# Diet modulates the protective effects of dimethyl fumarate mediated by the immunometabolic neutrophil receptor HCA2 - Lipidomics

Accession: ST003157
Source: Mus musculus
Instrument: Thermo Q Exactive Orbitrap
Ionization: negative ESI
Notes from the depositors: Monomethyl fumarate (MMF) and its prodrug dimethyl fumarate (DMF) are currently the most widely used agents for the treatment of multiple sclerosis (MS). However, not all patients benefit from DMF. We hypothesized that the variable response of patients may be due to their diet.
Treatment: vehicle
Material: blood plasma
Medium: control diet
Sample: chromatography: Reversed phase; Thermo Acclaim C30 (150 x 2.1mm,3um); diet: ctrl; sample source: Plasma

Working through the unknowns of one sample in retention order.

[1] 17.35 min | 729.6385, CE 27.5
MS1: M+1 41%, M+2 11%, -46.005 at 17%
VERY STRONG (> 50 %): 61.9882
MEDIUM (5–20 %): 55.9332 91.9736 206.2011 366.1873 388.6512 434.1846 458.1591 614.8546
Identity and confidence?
Ranked ion formulas (unconfirmed): C42H85N2O7- (score 0.10, explains 37%).

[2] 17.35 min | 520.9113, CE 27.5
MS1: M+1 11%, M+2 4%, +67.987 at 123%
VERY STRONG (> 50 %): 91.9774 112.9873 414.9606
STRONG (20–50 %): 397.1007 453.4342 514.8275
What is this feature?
Reads as inorganic or metal-containing ion.

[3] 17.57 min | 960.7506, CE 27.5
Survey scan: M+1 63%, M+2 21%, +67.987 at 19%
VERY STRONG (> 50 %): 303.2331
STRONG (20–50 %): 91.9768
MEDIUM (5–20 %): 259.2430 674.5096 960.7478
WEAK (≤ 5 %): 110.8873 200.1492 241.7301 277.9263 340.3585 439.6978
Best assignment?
[M-H]- of C57H104NO8P; a weak lead is CCCCCC=CCC=CCC=CCC=CCCCC(=O)OC(COC=CCCCCCCCCCCCCCCCCCC)COP(=O)(O)OCCNC(=O)CCCCCCCCCCC or something close to it. Class: Glycerophospholipids. This scan alone may not settle the call.
Possible structures for C57H104NO8P [M-H]- (probability): CCCCCC=CCC=CCC=CCC=CCCCC(=O)OC(COC=CCCCCCCCCCCCCCC)COP(=O)(O)OCCNC(=O)CCCCCCCCCCCCCCC: 0.30; CCC=CCC=CCC=CCC=CCCCCCCC(=O)OC(COC=CCCCCCCCCCCCCCCCC)COP(=O)(O)OCCNC(=O)CCCCCCCCCCCCC: 0.08; CCCCCC=CCC=CCC=CCC=CCCCC(=O)OC(COC=CCCCCCCCCCCCC)COP(=O)(O)OCCNC(=O)CCCCCCCCCCCCCCCCC: 0.06; CCCCCC=CCC=CCC=CCC=CCCCC(=O)OC(COC=CCCCCCCCCCCCCCCCCCC)COP(=O)(O)OCCNC(=O)CCCCCCCCCCC: 0.03; CCCCCC=CCC=CCC=CCC=CCCCC(=O)OC(COC=CCCCCCCCCCCCCCCCCCCCC)COP(=O)(O)OCCNC(=O)CCCCCCCCC: 0.03; not listed: 0.50
Assigned peaks: 960.7478: C57H103NO8P- (precursor); 340.3585: C22H46NO-; 303.2331: C20H31O2-; 259.2430: C19H31-

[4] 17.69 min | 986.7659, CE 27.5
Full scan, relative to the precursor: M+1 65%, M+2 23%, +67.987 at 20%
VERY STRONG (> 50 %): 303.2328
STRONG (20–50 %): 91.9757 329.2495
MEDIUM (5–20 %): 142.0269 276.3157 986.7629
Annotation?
A weak lead: HexCer 52:6;O2, C58H103NO8, [M+HCOO]-.
Assigned peaks: 986.7629: C59H104NO10- (precursor); 329.2495: C22H33O2-; 303.2328: C20H31O2-

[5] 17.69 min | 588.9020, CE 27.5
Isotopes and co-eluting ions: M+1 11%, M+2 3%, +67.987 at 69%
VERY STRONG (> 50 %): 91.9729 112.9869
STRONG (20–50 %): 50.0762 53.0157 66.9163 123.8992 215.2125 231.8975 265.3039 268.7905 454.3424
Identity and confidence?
Reads as inorganic or metal-containing ion. This scan alone may not settle the call.

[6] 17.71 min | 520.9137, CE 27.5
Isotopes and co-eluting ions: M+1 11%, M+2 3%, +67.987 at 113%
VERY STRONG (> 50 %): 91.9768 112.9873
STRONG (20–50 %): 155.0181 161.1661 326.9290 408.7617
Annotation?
Reads as inorganic or metal-containing ion.

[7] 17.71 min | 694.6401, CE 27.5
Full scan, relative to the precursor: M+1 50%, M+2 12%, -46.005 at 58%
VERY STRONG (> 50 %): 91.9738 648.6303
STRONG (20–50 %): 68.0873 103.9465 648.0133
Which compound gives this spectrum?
Reads as inorganic or metal-containing ion.

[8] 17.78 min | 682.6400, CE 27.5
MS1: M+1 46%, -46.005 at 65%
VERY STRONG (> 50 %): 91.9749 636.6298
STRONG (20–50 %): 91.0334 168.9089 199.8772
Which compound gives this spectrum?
Reads as inorganic or metal-containing ion.
